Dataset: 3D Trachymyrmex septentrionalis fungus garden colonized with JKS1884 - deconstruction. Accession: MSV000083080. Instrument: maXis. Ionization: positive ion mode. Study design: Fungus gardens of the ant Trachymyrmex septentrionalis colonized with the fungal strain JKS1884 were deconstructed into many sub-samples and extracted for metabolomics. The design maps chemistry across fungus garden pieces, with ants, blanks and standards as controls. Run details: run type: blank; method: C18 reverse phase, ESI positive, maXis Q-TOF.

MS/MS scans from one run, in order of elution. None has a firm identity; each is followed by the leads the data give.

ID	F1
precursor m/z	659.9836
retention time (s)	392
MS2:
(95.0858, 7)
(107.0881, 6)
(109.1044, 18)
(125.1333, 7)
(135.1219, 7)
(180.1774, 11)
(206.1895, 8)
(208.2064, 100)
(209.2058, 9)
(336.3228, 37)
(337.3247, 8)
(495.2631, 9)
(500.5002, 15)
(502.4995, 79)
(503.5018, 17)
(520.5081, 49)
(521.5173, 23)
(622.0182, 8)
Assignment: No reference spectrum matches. No formula scored well. Low-mass fragments fit 125.1333 C9H17+, 95.0858 C7H11+.

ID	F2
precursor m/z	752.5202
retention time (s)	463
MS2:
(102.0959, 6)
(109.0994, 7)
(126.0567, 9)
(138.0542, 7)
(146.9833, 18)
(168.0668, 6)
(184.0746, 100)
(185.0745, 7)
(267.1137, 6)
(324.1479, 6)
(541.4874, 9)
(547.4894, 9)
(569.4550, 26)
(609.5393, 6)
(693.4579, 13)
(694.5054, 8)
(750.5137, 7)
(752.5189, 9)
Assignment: Likely the lipid PC 34:5 (C42H74NO8P, [M+H]+). Estimated probability 0.75.
Fragment ions: 168.0668 C8H10NO3+; 184.0746 C5H15NO4P+; 267.1137 C14H20O3P+

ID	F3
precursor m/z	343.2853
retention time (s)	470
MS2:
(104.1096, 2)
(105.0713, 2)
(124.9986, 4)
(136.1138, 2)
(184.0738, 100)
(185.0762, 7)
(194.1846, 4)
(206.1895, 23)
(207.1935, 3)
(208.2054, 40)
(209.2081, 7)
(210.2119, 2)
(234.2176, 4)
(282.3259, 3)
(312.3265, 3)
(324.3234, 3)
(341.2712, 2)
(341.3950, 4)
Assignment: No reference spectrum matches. Ranked ion formulas (unconfirmed): C21H35N4+ (score 0.12, explains 47%).

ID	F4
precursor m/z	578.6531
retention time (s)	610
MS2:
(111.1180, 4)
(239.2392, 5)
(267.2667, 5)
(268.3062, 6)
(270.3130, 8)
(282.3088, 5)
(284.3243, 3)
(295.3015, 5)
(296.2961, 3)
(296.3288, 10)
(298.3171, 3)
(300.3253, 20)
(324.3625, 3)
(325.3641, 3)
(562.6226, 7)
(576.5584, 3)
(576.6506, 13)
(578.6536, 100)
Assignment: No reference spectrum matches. No formula scored well. Low-mass fragments fit 111.1180 C8H15+.

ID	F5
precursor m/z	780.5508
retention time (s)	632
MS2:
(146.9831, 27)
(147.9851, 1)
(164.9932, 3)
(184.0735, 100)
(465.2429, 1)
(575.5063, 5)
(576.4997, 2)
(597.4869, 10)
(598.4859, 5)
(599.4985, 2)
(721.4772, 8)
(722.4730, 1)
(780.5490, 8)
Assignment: Ion formula probably C42H80NNaO8P+. Class: Glycerophospholipids. Estimated probability 0.62.
Fragment ions: 575.5063 C37H67O4+; 721.4772 C39H71NaO8P+; 780.5490 C42H80NNaO8P+ (precursor)

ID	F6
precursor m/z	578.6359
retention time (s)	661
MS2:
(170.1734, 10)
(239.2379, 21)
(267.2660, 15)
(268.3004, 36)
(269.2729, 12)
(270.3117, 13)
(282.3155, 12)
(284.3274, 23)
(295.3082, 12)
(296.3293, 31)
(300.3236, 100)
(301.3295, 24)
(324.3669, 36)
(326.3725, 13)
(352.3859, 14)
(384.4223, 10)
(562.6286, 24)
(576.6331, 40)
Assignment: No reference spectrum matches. No formula scored well.

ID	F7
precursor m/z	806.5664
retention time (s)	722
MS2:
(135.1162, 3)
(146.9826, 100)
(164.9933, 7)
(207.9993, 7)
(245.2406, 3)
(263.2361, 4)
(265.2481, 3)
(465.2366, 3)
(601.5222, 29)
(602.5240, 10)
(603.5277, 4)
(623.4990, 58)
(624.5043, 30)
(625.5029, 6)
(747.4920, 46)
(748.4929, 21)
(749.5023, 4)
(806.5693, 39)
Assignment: Ion formula probably C44H82NNaO8P+. Class: Glycerophospholipids. Estimated probability 0.74.
Fragment ions: 146.9826 C2H5NaO4P+; 164.9933 C2H7NaO5P+; 207.9993 C3H8NNaO6P+; 601.5222 C39H69O4+; 747.4920 C41H73NaO8P+; 806.5693 C44H82NNaO8P+ (precursor)
